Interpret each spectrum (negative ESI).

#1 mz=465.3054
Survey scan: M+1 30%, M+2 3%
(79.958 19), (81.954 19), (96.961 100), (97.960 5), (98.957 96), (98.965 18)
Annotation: Tentatively cholesterol sulfate, CC(C)CCCC(C)C1CCC2C3CC=C4CC(OS(=O)(=O)O)CCC4(C)C3CCC12C (C27H46O4S, [M-H]-). Much of the strong signal is not assigned to this ion. Eluted at 0.9 min. CE 53.

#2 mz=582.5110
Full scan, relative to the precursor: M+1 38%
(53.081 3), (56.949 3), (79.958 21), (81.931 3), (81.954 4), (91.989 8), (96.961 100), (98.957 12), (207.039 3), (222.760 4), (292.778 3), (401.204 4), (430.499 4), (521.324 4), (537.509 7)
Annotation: Reads as inorganic or metal-containing ion. Eluted at 1.0 min. CE 53.

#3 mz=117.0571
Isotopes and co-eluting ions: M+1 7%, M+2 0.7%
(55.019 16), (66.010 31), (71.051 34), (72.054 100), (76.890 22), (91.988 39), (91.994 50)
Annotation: Mass differences fit CH2O2 to 71.051. Fragments with one fitting formula: 71.051 C4H7O-, 55.019 C3H3O-. Eluted at 1.4 min. CE 53.

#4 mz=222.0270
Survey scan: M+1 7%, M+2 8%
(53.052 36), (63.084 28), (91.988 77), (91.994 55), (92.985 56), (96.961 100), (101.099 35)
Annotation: Composition C7H12NO3S2-; not identified further. This scan alone may not settle the call. Much of the strong signal is not assigned to this ion. Eluted at 1.5 min. CE 53.

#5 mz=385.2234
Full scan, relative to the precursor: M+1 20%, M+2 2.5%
(55.019 15) = C3H3O-, (57.035 15) = C3H5O-, (71.014 25) = C3H3O2-, (72.993 10) = C2HO3-, (75.009 100) = C2H3O3-, (78.990 8), (79.958 18), (85.030 28) = C4H5O2-, (86.033 10), (98.119 8), (154.037 12), (160.846 9), (370.686 9)
Annotation: Tentative composition C20H33O7-. Eluted at 1.6 min. CE 53.

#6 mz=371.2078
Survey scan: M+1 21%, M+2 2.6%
(55.019 15) = C3H3O-, (57.034 14) = C3H5O-, (59.014 20) = C2H3O2-, (68.998 15) = C3HO2-, (71.014 29) = C3H3O2-, (72.993 23) = C2HO3-, (75.009 100) = C2H3O3-, (76.012 12), (79.958 85), (85.030 26) = C4H5O2-, (86.034 21), (91.989 14), (114.853 11), (121.019 12), (124.009 32), (142.176 11), (176.941 11)
Annotation: Tentative composition C19H31O7-. This scan alone may not settle the call. Eluted at 1.6 min. CE 53.

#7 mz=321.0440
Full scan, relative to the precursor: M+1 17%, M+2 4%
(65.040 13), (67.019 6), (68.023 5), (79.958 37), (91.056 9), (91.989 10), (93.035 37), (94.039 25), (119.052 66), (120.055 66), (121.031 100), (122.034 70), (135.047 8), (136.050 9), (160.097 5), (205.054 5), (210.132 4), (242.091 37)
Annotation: Likely formula C15H14O6S ([M-H]-, ion C15H13O6S-). Eluted at 1.6 min. CE 53.

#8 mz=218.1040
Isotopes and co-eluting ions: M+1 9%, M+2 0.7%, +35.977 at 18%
(68.996 29), (71.014 29) = C3H3O2-, (71.050 56) = C4H7O-, (72.054 38), (80.966 44), (88.041 38) = C3H6NO2-, (91.991 100), (147.087 37)
Annotation: Likely formula C9H17NO5 ([M-H]-, ion C9H16NO5-). Eluted at 1.7 min. CE 53.
Candidates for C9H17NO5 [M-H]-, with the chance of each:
pantothenic acid, CC(C)(CO)C(O)C(=O)NCCC(=O)O: 28%
something else: 72%

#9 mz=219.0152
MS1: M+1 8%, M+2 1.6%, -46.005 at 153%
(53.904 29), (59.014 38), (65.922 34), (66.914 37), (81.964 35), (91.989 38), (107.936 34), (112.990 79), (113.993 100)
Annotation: Composition C7H7O8-; not identified further. This scan alone may not settle the call. Much of the strong signal is not assigned to this ion. Eluted at 2.1 min. CE 53.

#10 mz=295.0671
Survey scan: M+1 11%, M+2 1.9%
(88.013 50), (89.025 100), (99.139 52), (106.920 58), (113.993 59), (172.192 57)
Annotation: Tentative composition C10H15O10-. This scan alone may not settle the call. Much of the strong signal is not assigned to this ion. Eluted at 2.1 min. CE 53.

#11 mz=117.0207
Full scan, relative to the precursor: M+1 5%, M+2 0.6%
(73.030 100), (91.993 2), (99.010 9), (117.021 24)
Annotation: Tentative composition C5HN4-. This ion alone may not settle the call. Eluted at 2.2 min. CE 53.

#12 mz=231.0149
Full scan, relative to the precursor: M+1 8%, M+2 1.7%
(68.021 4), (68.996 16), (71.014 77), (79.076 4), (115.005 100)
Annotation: Tentative composition C8H7O8-. Eluted at 2.3 min. CE 53.

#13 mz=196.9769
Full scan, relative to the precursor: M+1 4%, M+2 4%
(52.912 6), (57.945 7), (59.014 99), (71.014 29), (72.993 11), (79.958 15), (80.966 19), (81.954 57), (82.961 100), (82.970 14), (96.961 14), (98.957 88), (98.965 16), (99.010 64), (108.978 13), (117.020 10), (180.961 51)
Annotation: Fragments with one fitting formula: 72.993 C2HO3-, 71.014 C3H3O2-, 59.014 C2H3O2-. Eluted at 2.4 min. CE 53.

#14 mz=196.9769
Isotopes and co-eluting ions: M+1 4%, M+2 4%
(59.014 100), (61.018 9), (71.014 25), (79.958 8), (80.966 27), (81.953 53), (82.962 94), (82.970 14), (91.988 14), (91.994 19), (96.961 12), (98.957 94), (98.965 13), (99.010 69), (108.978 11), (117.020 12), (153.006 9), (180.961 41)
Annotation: Mass differences fit SO3 to 117.020. Fragments with one fitting formula: 71.014 C3H3O2-, 59.014 C2H3O2-. Eluted at 2.4 min. CE 53.

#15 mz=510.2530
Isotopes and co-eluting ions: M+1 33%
(79.958 100), (80.966 14) = HO3S-, (91.988 7), (91.994 8), (106.982 10), (124.009 8), (357.685 4), (510.252 64) = C26H40NO7S- precursor
Annotation: Tentative composition C26H40NO7S-. Class: Steroids and steroid derivatives. Eluted at 2.5 min. CE 53.

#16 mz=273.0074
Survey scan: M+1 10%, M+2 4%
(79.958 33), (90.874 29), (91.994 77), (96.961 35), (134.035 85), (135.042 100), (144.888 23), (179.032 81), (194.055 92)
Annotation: Tentative composition C10H9O7S-. Much of the strong signal is not assigned to this ion. Eluted at 2.7 min. CE 53.

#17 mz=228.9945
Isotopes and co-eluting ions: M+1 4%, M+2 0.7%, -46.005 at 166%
(68.996 100) = CF3-, (69.999 40), (112.987 11), (113.990 24)
Annotation: Composition C4H3F6O4-; not identified further. Class: Organooxygen compounds. This scan alone may not settle the call. Eluted at 2.7 min. CE 53.

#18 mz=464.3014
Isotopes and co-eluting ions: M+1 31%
(56.083 5), (74.025 100) = C2H4NO2-, (75.029 9), (79.076 7), (96.961 7), (106.942 5), (162.860 5), (403.306 10)
Annotation: Likely formula C26H43NO6 ([M-H]-, ion C26H42NO6-). Class: Steroids and steroid derivatives. This scan alone may not settle the call. Eluted at 2.7 min. CE 53.
Candidates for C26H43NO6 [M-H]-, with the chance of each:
CC(CCC(=O)NCC(=O)O)C1CCC2C3C(O)CC4CC(O)CCC4(C)C3CC(C)C12O: 22%
CC12CCC3C(CCC4CCC(O)C(O)C43C)C1CCC2C(CO)CCC(=O)NCC(=O)O: 8%
glycocholic acid, CC(CCC(=O)NCC(=O)O)C1CCC2C3C(O)CC4CC(O)CCC4(C)C3CC(O)C12C: 8%
glycohyocholic acid, CC(CCC(=O)NCC(=O)O)C1CCC2C3C(O)C(O)C4CC(O)CCC4(C)C3CCC12C: 7%
CC(CCC(=O)NCC(=O)O)C1CCC2C3(O)CCC4CC(O)CCC4(C)C3CC(O)C12C: 4%
something else: 51%

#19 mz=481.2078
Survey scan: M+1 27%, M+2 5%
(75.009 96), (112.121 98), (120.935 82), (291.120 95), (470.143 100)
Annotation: Tentative composition C24H33O10-. This scan alone may not settle the call. Much of the strong signal is not assigned to this ion. Eluted at 2.9 min. CE 53.

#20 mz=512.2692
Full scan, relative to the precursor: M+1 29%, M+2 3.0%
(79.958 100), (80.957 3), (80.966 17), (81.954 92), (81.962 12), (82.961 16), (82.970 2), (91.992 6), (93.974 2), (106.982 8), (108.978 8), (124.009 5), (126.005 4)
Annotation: Likely formula C26H43NO7S ([M-H]-, ion C26H42NO7S-). Much of the strong signal is not assigned to this ion. Eluted at 3.1 min. CE 53.

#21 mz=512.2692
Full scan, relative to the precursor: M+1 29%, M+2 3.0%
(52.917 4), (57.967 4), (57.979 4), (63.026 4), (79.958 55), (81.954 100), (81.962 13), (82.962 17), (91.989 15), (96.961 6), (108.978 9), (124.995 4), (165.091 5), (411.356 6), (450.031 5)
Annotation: Composition C26H42NO7S-; not identified further. This scan alone may not settle the call. Much of the strong signal is not assigned to this ion. Eluted at 3.1 min. CE 53.

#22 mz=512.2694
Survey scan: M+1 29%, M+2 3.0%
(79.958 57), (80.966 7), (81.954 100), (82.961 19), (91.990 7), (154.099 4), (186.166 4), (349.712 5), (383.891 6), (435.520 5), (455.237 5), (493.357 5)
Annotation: Likely formula C26H43NO7S ([M-H]-, ion C26H42NO7S-). Much of the strong signal is not assigned to this ion. Eluted at 3.2 min. CE 53.

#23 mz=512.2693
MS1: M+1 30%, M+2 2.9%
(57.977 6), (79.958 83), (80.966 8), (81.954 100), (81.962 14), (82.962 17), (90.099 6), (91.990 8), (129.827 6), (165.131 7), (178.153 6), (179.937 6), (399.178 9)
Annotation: Likely formula C26H43NO7S ([M-H]-, ion C26H42NO7S-). Much of the strong signal is not assigned to this ion. Eluted at 3.4 min. CE 53.

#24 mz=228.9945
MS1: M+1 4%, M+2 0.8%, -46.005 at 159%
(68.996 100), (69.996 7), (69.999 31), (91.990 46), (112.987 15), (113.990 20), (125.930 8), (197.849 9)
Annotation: Composition C4H3F6O4-; not identified further. This scan alone may not settle the call. Eluted at 3.5 min. CE 53.

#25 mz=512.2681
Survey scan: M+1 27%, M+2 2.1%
(79.958 100), (80.966 14) = HO3S-, (81.954 30), (106.983 9), (124.008 8) = C2H6NO3S-, (272.168 6) = C14H26NO2S-, (379.709 7), (445.209 7)
Annotation: Likely formula C26H43NO7S ([M-H]-, ion C26H42NO7S-). Class: Steroids and steroid derivatives. Eluted at 3.6 min. CE 53.
Candidates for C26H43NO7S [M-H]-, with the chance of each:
CC(C=CC(=O)NCCS(=O)(=O)O)C1CCC2C3C(O)C(O)C4CC(O)CCC4(C)C3CCC12C: 15%
CC(CCC(=O)NCCS(=O)(=O)O)C1CCC2C3C(O)C=C4CC(O)CCC4(C)C3CC(O)C12C (in silico): 3%
something else: 82%

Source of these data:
Organism or sample type: Mus musculus
MS platform: Thermo Q Exactive Orbitrap
Study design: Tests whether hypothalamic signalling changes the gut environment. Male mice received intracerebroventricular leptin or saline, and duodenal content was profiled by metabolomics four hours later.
Time: 4 h after injection
Material: duodenum intestinal content
Treatment: vehicle (saline)
Sample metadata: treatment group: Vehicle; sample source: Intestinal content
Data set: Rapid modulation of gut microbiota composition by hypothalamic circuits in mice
